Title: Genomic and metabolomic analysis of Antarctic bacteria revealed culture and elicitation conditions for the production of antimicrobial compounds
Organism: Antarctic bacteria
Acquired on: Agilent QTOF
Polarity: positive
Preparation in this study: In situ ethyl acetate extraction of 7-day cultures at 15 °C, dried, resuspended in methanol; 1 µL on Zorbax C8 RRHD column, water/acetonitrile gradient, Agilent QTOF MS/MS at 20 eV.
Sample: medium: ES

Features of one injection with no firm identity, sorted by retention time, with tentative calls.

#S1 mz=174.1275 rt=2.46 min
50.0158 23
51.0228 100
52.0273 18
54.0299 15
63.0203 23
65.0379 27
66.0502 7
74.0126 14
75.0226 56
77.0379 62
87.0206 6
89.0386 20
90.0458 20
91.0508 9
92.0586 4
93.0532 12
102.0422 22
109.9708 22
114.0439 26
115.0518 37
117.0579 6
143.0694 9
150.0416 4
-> Ion formula C12H16N+; adduct and structure open. This scan alone may not settle the call. Confidence 0.98.

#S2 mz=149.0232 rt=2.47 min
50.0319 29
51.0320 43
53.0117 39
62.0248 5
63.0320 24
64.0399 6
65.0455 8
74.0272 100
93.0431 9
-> Ion formula probably C8H5O3+. Some main peaks are unassigned, so the spectrum may be mixed.

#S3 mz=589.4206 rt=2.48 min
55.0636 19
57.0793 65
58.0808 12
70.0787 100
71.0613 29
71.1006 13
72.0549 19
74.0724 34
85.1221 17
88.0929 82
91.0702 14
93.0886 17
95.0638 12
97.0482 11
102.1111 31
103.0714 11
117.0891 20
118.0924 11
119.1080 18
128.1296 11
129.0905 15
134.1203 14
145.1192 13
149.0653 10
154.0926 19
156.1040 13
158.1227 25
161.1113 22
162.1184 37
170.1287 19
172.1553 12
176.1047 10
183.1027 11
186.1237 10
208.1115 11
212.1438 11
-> By mass alone: 74.0724 C2H8N3+, 71.0613 C3H7N2+.

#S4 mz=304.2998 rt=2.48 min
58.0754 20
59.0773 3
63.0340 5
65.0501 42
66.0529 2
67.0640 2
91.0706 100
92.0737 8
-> Ion formula C21H38N+; adduct and structure open. Some main peaks are unassigned, so the spectrum may be mixed.

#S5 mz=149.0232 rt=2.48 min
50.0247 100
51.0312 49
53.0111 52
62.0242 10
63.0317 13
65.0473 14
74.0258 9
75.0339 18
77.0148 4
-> Ion formula probably C8H5O3+. Some main peaks are unassigned, so the spectrum may be mixed.

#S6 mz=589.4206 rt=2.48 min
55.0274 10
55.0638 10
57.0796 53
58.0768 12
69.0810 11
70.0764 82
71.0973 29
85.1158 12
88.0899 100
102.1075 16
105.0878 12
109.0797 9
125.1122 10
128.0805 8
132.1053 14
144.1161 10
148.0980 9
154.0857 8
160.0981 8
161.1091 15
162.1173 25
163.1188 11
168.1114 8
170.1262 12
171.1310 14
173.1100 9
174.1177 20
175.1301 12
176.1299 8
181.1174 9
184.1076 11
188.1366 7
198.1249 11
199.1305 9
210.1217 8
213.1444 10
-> By mass alone: 55.0274 C2H3N2+.

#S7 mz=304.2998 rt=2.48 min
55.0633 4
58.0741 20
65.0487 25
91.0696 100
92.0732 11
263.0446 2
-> Ion formula C21H38N+; adduct and structure open. Some main peaks are unassigned, so the spectrum may be mixed.

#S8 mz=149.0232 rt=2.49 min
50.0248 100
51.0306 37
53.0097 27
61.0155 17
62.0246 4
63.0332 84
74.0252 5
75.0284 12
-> Ion formula probably C8H5O3+. Some main peaks are unassigned, so the spectrum may be mixed.

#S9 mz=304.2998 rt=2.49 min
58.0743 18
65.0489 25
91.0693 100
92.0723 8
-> Ion formula C21H38N+; adduct and structure open. Some main peaks are unassigned, so the spectrum may be mixed.

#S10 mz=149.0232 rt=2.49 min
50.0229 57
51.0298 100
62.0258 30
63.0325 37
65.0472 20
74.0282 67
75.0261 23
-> Ion formula probably C8H5O3+. Some main peaks are unassigned, so the spectrum may be mixed.

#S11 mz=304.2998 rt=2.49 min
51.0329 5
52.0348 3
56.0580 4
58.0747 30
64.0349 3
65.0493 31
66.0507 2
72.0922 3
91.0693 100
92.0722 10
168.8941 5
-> Ion formula C21H38N+; adduct and structure open. Some main peaks are unassigned, so the spectrum may be mixed.

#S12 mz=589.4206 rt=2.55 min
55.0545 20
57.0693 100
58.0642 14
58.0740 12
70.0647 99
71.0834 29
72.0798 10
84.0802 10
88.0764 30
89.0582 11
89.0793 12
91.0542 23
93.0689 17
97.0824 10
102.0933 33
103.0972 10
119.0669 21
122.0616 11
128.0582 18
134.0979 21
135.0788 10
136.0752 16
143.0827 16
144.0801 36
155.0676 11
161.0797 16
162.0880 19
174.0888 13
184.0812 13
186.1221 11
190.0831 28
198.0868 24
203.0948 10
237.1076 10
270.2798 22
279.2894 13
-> By mass alone: 88.0764 C4H10NO+, 70.0647 C4H8N+, 57.0693 C4H9+. Possible markers: 70.0647 (proline immonium).

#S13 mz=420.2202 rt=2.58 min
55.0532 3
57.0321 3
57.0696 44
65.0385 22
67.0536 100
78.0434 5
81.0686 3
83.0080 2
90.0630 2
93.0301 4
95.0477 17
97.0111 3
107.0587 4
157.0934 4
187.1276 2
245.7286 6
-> By mass alone: 65.0385 C5H5+, 57.0696 C4H9+.

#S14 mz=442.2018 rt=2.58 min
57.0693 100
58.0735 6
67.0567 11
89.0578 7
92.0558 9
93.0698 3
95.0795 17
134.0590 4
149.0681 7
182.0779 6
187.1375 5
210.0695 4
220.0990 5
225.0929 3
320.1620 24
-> Candidate ion formulas, none certain: C25H32NO4S+ (score 0.12, explains 66%). By mass alone: 89.0578 C4H9O2+, 57.0693 C4H9+.

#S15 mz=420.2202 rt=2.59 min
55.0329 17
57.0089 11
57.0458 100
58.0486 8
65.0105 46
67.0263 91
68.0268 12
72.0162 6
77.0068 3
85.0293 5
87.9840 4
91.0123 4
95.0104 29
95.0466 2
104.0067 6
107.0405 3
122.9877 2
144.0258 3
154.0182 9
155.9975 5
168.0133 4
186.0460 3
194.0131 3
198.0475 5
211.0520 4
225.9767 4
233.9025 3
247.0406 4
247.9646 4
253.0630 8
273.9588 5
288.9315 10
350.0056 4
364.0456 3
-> By mass alone: 85.0293 C4H5O2+, 57.0458 C2H5N2+.
